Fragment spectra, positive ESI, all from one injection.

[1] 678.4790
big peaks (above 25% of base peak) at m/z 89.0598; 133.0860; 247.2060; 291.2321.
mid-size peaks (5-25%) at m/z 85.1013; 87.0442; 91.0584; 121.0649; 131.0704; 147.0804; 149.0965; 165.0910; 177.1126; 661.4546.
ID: Tentatively CCCCCCCCCc1ccc(OCCOCCOCCOCCOCCOCCOCCOCCOCCOCCO)cc1 or a related isomer (C35H64O11, [M+NH4]+). Confidence 0.52. Eluted at 10.7 min.
Annotated peaks: 85.1013 C6H13+; 87.0442 C4H7O2+; 89.0598 C4H9O2+; 121.0649 C8H9O+; 131.0704 C6H11O3+; 133.0860 C6H13O3+; 147.0804 C10H11O+; 149.0965 C10H13O+; 165.0910 C10H13O2+; 177.1126 C8H17O4+; 247.2060 C17H27O+; 291.2321 C19H31O2+; 661.4546 C35H65O11+ (NH3 lost)
Ranked candidates for C35H64O11 [M+NH4]+: 0.18 CCCCCCCCCc1ccc(OCCOCCOCCOCCOCCOCCOCCOCCOCCOCCO)cc1; 0.14 CCCCCCC(C)(C)c1ccc(OCCOCCOCCOCCOCCOCCOCCOCCOCCOCCO)cc1; 0.06 CC(C)CC(C)CC(C)c1ccc(OCCOCCOCCOCCOCCOCCOCCOCCOCCOCCO)cc1; 0.62 something else

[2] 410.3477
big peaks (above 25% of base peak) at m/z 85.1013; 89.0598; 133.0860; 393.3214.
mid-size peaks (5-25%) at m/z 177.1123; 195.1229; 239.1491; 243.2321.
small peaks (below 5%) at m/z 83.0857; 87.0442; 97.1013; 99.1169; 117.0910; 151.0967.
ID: Tentatively 2-[2-[2-[2-(2-undecoxyethoxy)ethoxy]ethoxy]ethoxy]ethanol, CCCCCCCCCCCOCCOCCOCCOCCOCCO or a related isomer (C21H44O6, [M+NH4]+). Confidence 0.66. Eluted at 10.7 min.
Annotated peaks: 85.1013 C6H13+; 195.1229 C8H19O5+; 239.1491 C10H23O6+ (C11H25N lost); 393.3214 C21H45O6+ (NH3 lost)
Ranked candidates for C21H44O6 [M+NH4]+: 0.66 2-[2-[2-[2-(2-undecoxyethoxy)ethoxy]ethoxy]ethoxy]ethanol, CCCCCCCCCCCOCCOCCOCCOCCOCCO; 0.05 CC(C)CCCCCCCCOCCOCCOCCOCCOCCO; 0.29 something else

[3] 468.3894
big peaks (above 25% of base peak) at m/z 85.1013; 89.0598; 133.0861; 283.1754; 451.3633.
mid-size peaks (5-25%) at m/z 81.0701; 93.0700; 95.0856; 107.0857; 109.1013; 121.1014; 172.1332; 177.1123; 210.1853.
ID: Ion C24H54NO7+, likely [M+NH4]+ of C24H50O7; structure open. Likely class: Organooxygen compounds. This scan alone may not settle the call. Confidence 0.92. Eluted at 10.7 min.
Annotated peaks: 81.0701 C6H9+; 85.1013 C6H13+; 93.0700 C7H9+; 95.0856 C7H11+; 107.0857 C8H11+; 109.1013 C8H13+; 172.1332 C9H18NO2+; 210.1853 C13H24NO+; 283.1754 C12H27O7+ (C12H27N lost); 451.3633 C24H51O7+ (NH3 lost)
Ranked candidates for C24H50O7 [M+NH4]+: 0.13 CCCCCCCCCCOCC(C)OCC(C)OCCOCCOCCOCCO (in silico); 0.87 something else

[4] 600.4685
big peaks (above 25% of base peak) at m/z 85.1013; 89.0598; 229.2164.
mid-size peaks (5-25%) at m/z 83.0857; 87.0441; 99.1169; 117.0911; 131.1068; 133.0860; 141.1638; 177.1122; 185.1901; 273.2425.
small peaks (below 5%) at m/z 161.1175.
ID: Likely Polidocanol, CCCCCCCCCCCCOCCOCCOCCOCCOCCOCCOCCOCCOCCO or a close isomer (C30H62O10, [M+NH4]+). Confidence 0.86. Eluted at 10.7 min.
Annotated peaks: 83.0857 C6H11+; 85.1013 C6H13+; 87.0441 C4H7O2+; 89.0598 C4H9O2+; 99.1169 C7H15+; 117.0911 C6H13O2+; 131.1068 C7H15O2+; 133.0860 C6H13O3+; 141.1638 C10H21+; 177.1122 C8H17O4+; 185.1901 C12H25O+; 229.2164 C14H29O2+; 273.2425 C16H33O3+

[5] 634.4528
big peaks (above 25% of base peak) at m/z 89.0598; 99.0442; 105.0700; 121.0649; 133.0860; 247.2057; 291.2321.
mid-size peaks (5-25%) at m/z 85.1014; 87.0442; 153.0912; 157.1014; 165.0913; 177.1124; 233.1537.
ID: [M+NH4]+ of C33H60O10; best candidate, uncertain: Nonoxynol-9, CCCCCCCCCc1ccc(OCCOCCOCCOCCOCCOCCOCCOCCOCCO)cc1. Likely class: Phenol ethers. Confidence 0.58. Eluted at 10.7 min.
Annotated peaks: 85.1014 C6H13+; 87.0442 C4H7O2+; 89.0598 C4H9O2+; 99.0442 C5H7O2+; 105.0700 C8H9+; 121.0649 C8H9O+; 133.0860 C6H13O3+; 153.0912 C9H13O2+; 157.1014 C12H13+; 165.0913 C10H13O2+; 177.1124 C8H17O4+; 233.1537 C15H21O2+; 247.2057 C17H27O+; 291.2321 C19H31O2+
Ranked candidates for C33H60O10 [M+NH4]+: 0.58 Nonoxynol-9, CCCCCCCCCc1ccc(OCCOCCOCCOCCOCCOCCOCCOCCOCCO)cc1; 0.06 CCC(C)CCC(CC)c1ccc(OCCOCCOCCOCCOCCOCCOCCOCCOCCO)cc1; 0.05 CCC(C)CC(C)(CC)c1ccc(OCCOCCOCCOCCOCCOCCOCCOCCOCCO)cc1; 0.03 CCCCCCCCCc1ccccc1OCCOCCOCCOCCOCCOCCOCCOCCOCCO; 0.28 something else

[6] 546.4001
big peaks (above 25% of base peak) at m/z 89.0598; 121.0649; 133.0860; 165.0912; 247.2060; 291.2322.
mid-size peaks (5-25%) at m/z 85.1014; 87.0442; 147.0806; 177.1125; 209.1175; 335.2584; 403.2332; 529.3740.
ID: Tentatively CCCCCCCCCc1ccc(OCCOCCOCCOCCOCCOCCOCCO)cc1 or a related isomer (C29H52O8, [M+NH4]+). Confidence 0.52. Eluted at 10.8 min.
Annotated peaks: 85.1014 C6H13+; 87.0442 C4H7O2+; 121.0649 C8H9O+; 147.0806 C10H11O+; 165.0912 C10H13O2+; 209.1175 C12H17O3+; 247.2060 C17H27O+; 291.2322 C19H31O2+; 403.2332 C20H35O8+ (C9H21N lost); 529.3740 C29H53O8+ (NH3 lost)
Ranked candidates for C29H52O8 [M+NH4]+: 0.22 CCCCCCCCCc1ccc(OCCOCCOCCOCCOCCOCCOCCO)cc1; 0.18 CCCCCCC(C)(C)c1ccc(OCCOCCOCCOCCOCCOCCOCCO)cc1; 0.60 something else

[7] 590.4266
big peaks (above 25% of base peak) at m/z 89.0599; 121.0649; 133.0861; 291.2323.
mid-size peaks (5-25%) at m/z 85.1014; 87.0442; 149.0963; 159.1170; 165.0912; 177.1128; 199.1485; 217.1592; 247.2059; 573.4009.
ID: Tentatively CCCCCCCCCc1ccc(OCCOCCOCCOCCOCCOCCOCCOCCO)cc1 or a related isomer (C31H56O9, [M+NH4]+). Confidence 0.52. Eluted at 10.8 min.
Annotated peaks: 85.1014 C6H13+; 87.0442 C4H7O2+; 121.0649 C8H9O+; 149.0963 C10H13O+; 159.1170 C12H15+; 165.0912 C10H13O2+; 199.1485 C15H19+; 217.1592 C15H21O+; 247.2059 C17H27O+; 291.2323 C19H31O2+; 573.4009 C31H57O9+ (NH3 lost)
Ranked candidates for C31H56O9 [M+NH4]+: 0.30 CCCCCCCCCc1ccc(OCCOCCOCCOCCOCCOCCOCCOCCO)cc1; 0.20 CCCCCCC(C)(C)c1ccc(OCCOCCOCCOCCOCCOCCOCCOCCO)cc1; 0.50 something else

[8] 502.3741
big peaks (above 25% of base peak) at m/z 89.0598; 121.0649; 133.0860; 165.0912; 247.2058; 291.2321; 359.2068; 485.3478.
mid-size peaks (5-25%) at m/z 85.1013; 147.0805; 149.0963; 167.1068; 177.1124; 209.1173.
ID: Tentatively CCCCCCCCCc1ccc(OCCOCCOCCOCCOCCOCCO)cc1 or a related isomer (C27H48O7, [M+NH4]+). Confidence 0.51. Eluted at 10.8 min.
Annotated peaks: 85.1013 C6H13+; 121.0649 C8H9O+; 147.0805 C10H11O+; 149.0963 C10H13O+; 165.0912 C10H13O2+; 167.1068 C10H15O2+; 209.1173 C12H17O3+; 247.2058 C17H27O+; 359.2068 C18H31O7+ (C9H21N lost); 485.3478 C27H49O7+ (NH3 lost)
Ranked candidates for C27H48O7 [M+NH4]+: 0.21 CCCCCCC(C)(C)c1ccc(OCCOCCOCCOCCOCCOCCO)cc1; 0.14 CCCCCCCCCc1ccc(OCCOCCOCCOCCOCCOCCO)cc1; 0.65 something else

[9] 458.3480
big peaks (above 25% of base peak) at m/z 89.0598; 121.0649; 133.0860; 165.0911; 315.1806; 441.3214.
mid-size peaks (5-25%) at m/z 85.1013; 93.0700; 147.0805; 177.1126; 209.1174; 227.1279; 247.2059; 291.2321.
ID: Tentatively CCCCCCCCCc1ccc(OCCOCCOCCOCCOCCO)cc1 or a related isomer (C25H44O6, [M+NH4]+). Confidence 0.51. Eluted at 10.8 min.
Annotated peaks: 85.1013 C6H13+; 93.0700 C7H9+; 121.0649 C8H9O+; 147.0805 C10H11O+; 165.0911 C10H13O2+; 209.1174 C12H17O3+; 227.1279 C12H19O4+; 247.2059 C17H27O+; 315.1806 C16H27O6+ (C9H21N lost); 441.3214 C25H45O6+ (NH3 lost)
Ranked candidates for C25H44O6 [M+NH4]+: 0.28 CCCCCCC(C)(C)c1ccc(OCCOCCOCCOCCOCCO)cc1; 0.14 CCCCCCCCCc1ccc(OCCOCCOCCOCCOCCO)cc1; 0.58 something else

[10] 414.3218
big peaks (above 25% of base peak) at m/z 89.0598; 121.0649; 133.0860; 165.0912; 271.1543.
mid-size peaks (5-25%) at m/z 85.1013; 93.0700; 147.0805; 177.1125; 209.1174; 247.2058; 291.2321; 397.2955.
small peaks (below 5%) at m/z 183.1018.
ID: Ion C23H44NO5+, likely [M+NH4]+ of C23H40O5; structure open. Confidence 1.00. Eluted at 10.8 min.
Annotated peaks: 85.1013 C6H13+; 93.0700 C7H9+; 121.0649 C8H9O+; 147.0805 C10H11O+; 165.0912 C10H13O2+; 183.1018 C10H15O3+; 209.1174 C12H17O3+; 271.1543 C14H23O5+ (C9H21N lost); 397.2955 C23H41O5+ (NH3 lost)
Ranked candidates for C23H40O5 [M+NH4]+: 0.30 CCCCCCC(C)(C)c1ccc(OCCOCCOCCOCCO)cc1; 0.70 something else

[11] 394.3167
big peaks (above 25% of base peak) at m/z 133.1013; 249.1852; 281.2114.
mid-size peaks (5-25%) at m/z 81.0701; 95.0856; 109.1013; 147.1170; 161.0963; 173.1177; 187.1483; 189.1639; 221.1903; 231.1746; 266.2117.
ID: Ion C20H44NO6+, likely [M+NH4]+ of C20H40O6; structure open. This scan alone may not settle the call. Confidence 0.87. Eluted at 10.8 min.
Annotated peaks: 81.0701 C6H9+; 95.0856 C7H11+; 109.1013 C8H13+; 133.1013 C10H13+; 147.1170 C11H15+; 161.0963 C11H13O+; 173.1177 C9H17O3+; 187.1483 C14H19+; 189.1639 C14H21+; 281.2114 C17H29O3+ (C3H15NO3 lost)
Ranked candidates for C20H40O6 [M+NH4]+: 0.22 2-[2-[2-(2-hydroxyethoxy)ethoxy]ethoxy]ethyl dodecanoate, CCCCCCCCCCCC(=O)OCCOCCOCCOCCO; 0.78 something else

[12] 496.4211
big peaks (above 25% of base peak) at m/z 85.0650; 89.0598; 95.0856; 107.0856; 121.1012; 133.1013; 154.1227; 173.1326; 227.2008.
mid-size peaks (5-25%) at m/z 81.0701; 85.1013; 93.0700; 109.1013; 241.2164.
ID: Composition C26H58NO7+; not identified further. Likely class: Organooxygen compounds. This scan alone may not settle the call. Confidence 0.97. Eluted at 10.9 min.
Annotated peaks: 81.0701 C6H9+; 85.0650 C5H9O+; 85.1013 C6H13+; 93.0700 C7H9+; 95.0856 C7H11+; 107.0856 C8H11+; 109.1013 C8H13+; 133.1013 C10H13+; 154.1227 C9H16NO+; 173.1326 C13H17+; 227.2008 C14H27O2+; 241.2164 C15H29O2+

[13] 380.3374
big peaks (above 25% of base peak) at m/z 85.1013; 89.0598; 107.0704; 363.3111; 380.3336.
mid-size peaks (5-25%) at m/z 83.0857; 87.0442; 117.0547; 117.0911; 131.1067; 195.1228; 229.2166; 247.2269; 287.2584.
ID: Likely 3,6,9,12-Tetraoxatetracosan-1-ol, CCCCCCCCCCCCOCCOCCOCCOCCO or a close isomer (C20H42O5, [M+NH4]+). Confidence 0.89. Eluted at 10.9 min.
Annotated peaks: 83.0857 C6H11+; 85.1013 C6H13+; 87.0442 C4H7O2+; 107.0704 C4H11O3+; 117.0547 C5H9O3+; 117.0911 C6H13O2+; 131.1067 C7H15O2+; 195.1228 C8H19O5+ (C12H27N lost); 247.2269 C14H31O3+ (C6H15NO2 lost); 287.2584 C17H35O3+ (C3H11NO2 lost); 363.3111 C20H43O5+ (NH3 lost); 380.3336 precursor
Ranked candidates for C20H42O5 [M+NH4]+: 0.32 3,6,9,12-Tetraoxatetracosan-1-ol, CCCCCCCCCCCCOCCOCCOCCOCCO; 0.07 CCCCCCCCCCOCCOCCOCC(C)OCC(C)O (in silico); 0.61 something else

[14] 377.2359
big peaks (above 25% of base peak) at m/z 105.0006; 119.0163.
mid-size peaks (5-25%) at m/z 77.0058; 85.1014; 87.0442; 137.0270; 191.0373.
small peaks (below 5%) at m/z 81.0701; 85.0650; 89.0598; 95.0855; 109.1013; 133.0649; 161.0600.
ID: Ion C19H37O5S+, likely [M+H]+ of C19H36O5S; structure open. Confidence 0.89. Eluted at 10.9 min.
Annotated peaks: 77.0058 C2H5OS+; 85.0650 C5H9O+; 85.1014 C6H13+; 87.0442 C4H7O2+; 95.0855 C7H11+; 105.0006 C3H5O2S+; 109.1013 C8H13+; 119.0163 C4H7O2S+; 133.0649 C9H9O+; 137.0270 C4H9O3S+; 161.0600 C10H9O2+; 191.0373 C7H11O4S+ (C12H26O lost)

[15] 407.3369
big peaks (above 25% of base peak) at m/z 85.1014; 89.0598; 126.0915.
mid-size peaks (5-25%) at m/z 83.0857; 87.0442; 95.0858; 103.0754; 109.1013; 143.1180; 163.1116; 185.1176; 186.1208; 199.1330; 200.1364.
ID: Tentatively Laureth-5, CCCCCCCCCCCCOCCOCCOCCOCCOCCO or a related isomer (C22H46O6, [M+H]+). Confidence 0.52. Eluted at 10.9 min.
Annotated peaks: 83.0857 C6H11+; 85.1014 C6H13+; 87.0442 C4H7O2+; 95.0858 C7H11+; 103.0754 C5H11O2+; 109.1013 C8H13+; 163.1116 C11H15O+; 185.1176 C10H17O3+; 199.1330 C11H19O3+

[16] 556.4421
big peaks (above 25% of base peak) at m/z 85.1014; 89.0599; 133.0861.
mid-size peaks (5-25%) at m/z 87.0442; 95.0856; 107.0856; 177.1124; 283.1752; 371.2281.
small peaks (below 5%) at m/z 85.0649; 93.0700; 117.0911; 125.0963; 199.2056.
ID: Tentatively Octaethylene glycol monododecyl ether, CCCCCCCCCCCCOCCOCCOCCOCCOCCOCCOCCOCCO or a related isomer (C28H58O9, [M+NH4]+). Confidence 0.55. Eluted at 10.9 min.
Annotated peaks: 85.0649 C5H9O+; 85.1014 C6H13+; 87.0442 C4H7O2+; 89.0599 C4H9O2+; 93.0700 C7H9+; 95.0856 C7H11+; 107.0856 C8H11+; 117.0911 C6H13O2+; 133.0861 C6H13O3+; 177.1124 C8H17O4+; 283.1752 C12H27O7+; 371.2281 C16H35O9+ (C12H27N lost)
Ranked candidates for C28H58O9 [M+NH4]+: 0.55 Octaethylene glycol monododecyl ether, CCCCCCCCCCCCOCCOCCOCCOCCOCCOCCOCCOCCO; 0.45 something else

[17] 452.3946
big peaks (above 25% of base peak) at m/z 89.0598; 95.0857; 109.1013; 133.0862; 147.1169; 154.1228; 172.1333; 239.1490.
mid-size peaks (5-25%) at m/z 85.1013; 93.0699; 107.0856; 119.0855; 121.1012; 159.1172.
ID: Composition C24H54NO6+; not identified further. Likely class: Organooxygen compounds. This scan alone may not settle the call. Confidence 0.97. Eluted at 10.9 min.
Annotated peaks: 85.1013 C6H13+; 93.0699 C7H9+; 95.0857 C7H11+; 107.0856 C8H11+; 109.1013 C8H13+; 119.0855 C9H11+; 147.1169 C11H15+; 154.1228 C9H16NO+; 159.1172 C12H15+; 172.1333 C9H18NO2+; 239.1490 C10H23O6+

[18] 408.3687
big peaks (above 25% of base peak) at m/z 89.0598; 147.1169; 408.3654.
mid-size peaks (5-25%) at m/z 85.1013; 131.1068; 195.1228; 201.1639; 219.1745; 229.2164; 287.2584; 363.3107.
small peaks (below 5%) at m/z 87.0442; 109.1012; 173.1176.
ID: Ion formula probably C22H50NO5+. Confidence 0.55. Eluted at 10.9 min.
Annotated peaks: 85.1013 C6H13+; 131.1068 C7H15O2+; 147.1169 C11H15+; 195.1228 C8H19O5+; 201.1639 C15H21+; 219.1745 C15H23O+ (C7H27NO4 lost); 363.3107 C20H43O5+ (C2H7N lost); 408.3654 precursor
Ranked candidates for C22H46O5 [M+NH4]+: 0.27 2-[2-[2-(2-tetradecoxyethoxy)ethoxy]ethoxy]ethanol, CCCCCCCCCCCCCCOCCOCCOCCOCCO; 0.73 something else

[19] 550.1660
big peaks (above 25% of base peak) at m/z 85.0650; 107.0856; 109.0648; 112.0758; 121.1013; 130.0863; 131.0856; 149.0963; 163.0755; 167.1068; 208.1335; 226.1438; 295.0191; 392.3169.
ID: Small ions: 167.1068 C10H15O2+, 149.0963 C10H13O+, 131.0856 C10H11+, 130.0863 C6H12NO2+, 112.0758 C6H10NO+, 109.0648 C7H9O+, 107.0856 C8H11+, 85.0650 C5H9O+. No confident formula. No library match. Eluted at 10.9 min.

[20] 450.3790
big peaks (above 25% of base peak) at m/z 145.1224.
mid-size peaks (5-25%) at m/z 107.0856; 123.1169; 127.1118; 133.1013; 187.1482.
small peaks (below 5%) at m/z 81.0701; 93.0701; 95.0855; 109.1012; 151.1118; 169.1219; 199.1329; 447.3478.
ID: Ion formula probably C24H52NO6+. This ion alone may not settle the call. Confidence 0.84. Eluted at 10.9 min.
Annotated peaks: 107.0856 C8H11+; 109.1012 C8H13+; 123.1169 C9H15+; 127.1118 C8H15O+; 133.1013 C10H13+; 145.1224 C8H17O2+; 187.1482 C14H19+; 199.1329 C11H19O3+

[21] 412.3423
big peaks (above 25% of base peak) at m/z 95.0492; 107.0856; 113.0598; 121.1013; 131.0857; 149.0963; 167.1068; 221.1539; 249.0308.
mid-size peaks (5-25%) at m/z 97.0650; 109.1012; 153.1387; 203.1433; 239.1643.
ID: Ion C24H46NO4+, likely [M+NH4]+ of C24H42O4; structure open. Confidence 0.83. Eluted at 10.9 min.
Annotated peaks: 95.0492 C6H7O+; 97.0650 C6H9O+; 107.0856 C8H11+; 109.1012 C8H13+; 113.0598 C6H9O2+; 131.0857 C10H11+; 149.0963 C10H13O+; 167.1068 C10H15O2+; 203.1433 C14H19O+; 221.1539 C14H21O2+ (C10H25NO2 lost); 239.1643 C14H23O3+ (C10H23NO lost)

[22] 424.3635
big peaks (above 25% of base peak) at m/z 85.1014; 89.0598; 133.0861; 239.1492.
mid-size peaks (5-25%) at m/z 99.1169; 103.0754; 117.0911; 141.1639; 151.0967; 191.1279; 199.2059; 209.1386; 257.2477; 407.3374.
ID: Tentatively Laureth-5, CCCCCCCCCCCCOCCOCCOCCOCCOCCO or a related isomer (C22H46O6, [M+NH4]+). Confidence 0.69. Eluted at 10.9 min.
Annotated peaks: 85.1014 C6H13+; 99.1169 C7H15+; 103.0754 C5H11O2+; 117.0911 C6H13O2+; 141.1639 C10H21+; 151.0967 C6H15O4+; 191.1279 C9H19O4+; 199.2059 C13H27O+; 209.1386 C9H21O5+; 239.1492 C10H23O6+ (C12H27N lost); 407.3374 C22H47O6+ (NH3 lost)

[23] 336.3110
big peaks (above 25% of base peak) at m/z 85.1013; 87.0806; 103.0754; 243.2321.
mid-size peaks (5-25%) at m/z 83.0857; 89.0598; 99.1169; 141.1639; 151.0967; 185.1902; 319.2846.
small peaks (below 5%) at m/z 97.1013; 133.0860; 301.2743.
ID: Tentatively Triethylene Glycol Monododecyl Ether, CCCCCCCCCCCCOCCOCCOCCO or a related isomer (C18H38O4, [M+NH4]+). Confidence 0.60. Eluted at 10.9 min.
Annotated peaks: 83.0857 C6H11+; 85.1013 C6H13+; 87.0806 C5H11O+; 99.1169 C7H15+; 103.0754 C5H11O2+; 141.1639 C10H21+ (C8H21NO4 lost); 151.0967 C6H15O4+ (C12H27N lost); 243.2321 C15H31O2+ (C3H11NO2 lost); 301.2743 C18H37O3+ (H2O + NH3 lost); 319.2846 C18H39O4+ (NH3 lost)

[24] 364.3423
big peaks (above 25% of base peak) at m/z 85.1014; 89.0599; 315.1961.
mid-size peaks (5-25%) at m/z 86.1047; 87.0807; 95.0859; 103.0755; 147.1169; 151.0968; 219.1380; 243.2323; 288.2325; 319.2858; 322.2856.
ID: Ion formula probably C20H46NO4+. This scan alone may not settle the call. Eluted at 11.0 min.

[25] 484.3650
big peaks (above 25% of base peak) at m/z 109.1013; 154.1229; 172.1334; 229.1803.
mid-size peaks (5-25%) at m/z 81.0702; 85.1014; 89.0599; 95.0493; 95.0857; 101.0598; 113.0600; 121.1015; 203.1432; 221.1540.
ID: Ion formula probably C27H50NO6+. This scan alone may not settle the call. Confidence 0.85. Eluted at 11.0 min.
Annotated peaks: 81.0702 C6H9+; 85.1014 C6H13+; 95.0493 C6H7O+; 95.0857 C7H11+; 101.0598 C5H9O2+; 109.1013 C8H13+; 113.0600 C6H9O2+; 154.1229 C9H16NO+; 172.1334 C9H18NO2+; 203.1432 C14H19O+; 221.1540 C14H21O2+; 229.1803 C13H25O3+

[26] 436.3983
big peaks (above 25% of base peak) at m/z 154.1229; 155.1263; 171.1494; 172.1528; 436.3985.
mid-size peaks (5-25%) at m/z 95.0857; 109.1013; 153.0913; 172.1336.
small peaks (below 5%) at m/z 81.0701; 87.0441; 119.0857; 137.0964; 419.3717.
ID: Small ions: 172.1336 C9H18NO2+, 171.1494 C9H19N2O+, 154.1229 C9H16NO+, 153.0913 C9H13O2+, 109.1013 C8H13+, 95.0857 C7H11+. No confident formula. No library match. Eluted at 11.1 min.

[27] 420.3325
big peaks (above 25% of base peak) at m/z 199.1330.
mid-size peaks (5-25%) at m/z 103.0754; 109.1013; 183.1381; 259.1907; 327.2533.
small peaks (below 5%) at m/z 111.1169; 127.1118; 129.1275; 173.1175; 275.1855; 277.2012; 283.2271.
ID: Tentatively Bis(2-butoxyethyl) decanedioate, CCCCOCCOC(=O)CCCCCCCCC(=O)OCCOCCCC or a related isomer (C22H42O6, [M+NH4]+). Confidence 0.56. Eluted at 11.1 min.
Annotated peaks: 103.0754 C5H11O2+; 109.1013 C8H13+; 127.1118 C8H15O+; 183.1381 C11H19O2+; 199.1330 C11H19O3+; 259.1907 C14H27O4+ (C8H19NO2 lost); 327.2533 C19H35O4+ (C3H11NO2 lost)

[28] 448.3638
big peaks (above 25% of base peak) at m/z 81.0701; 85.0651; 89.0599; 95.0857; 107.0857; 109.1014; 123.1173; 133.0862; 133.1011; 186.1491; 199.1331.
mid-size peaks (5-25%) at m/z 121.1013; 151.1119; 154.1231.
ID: Composition C24H50NO6+; not identified further. This scan alone may not settle the call. Confidence 0.97. Eluted at 11.1 min.
Annotated peaks: 81.0701 C6H9+; 85.0651 C5H9O+; 95.0857 C7H11+; 107.0857 C8H11+; 109.1014 C8H13+; 123.1173 C9H15+; 133.1011 C10H13+; 151.1119 C10H15O+; 154.1231 C9H16NO+; 186.1491 C10H20NO2+; 199.1331 C11H19O3+

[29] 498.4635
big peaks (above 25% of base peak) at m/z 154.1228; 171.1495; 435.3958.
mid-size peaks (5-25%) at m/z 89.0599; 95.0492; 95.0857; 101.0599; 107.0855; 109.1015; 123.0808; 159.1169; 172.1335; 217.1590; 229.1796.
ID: Small ions: 172.1335 C9H18NO2+, 171.1495 C9H19N2O+, 159.1169 C12H15+, 154.1228 C9H16NO+, 109.1015 C8H13+, 107.0855 C8H11+, 101.0599 C5H9O2+, 95.0857 C7H11+, 95.0492 C6H7O+, 89.0599 C4H9O2+. Ranked ion formulas (unconfirmed): C29H60N3O3+ (score 0.46, explains 100%). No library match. Eluted at 11.1 min.

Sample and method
Source given for the study: environmental samples
Instrument: Q Exactive
Study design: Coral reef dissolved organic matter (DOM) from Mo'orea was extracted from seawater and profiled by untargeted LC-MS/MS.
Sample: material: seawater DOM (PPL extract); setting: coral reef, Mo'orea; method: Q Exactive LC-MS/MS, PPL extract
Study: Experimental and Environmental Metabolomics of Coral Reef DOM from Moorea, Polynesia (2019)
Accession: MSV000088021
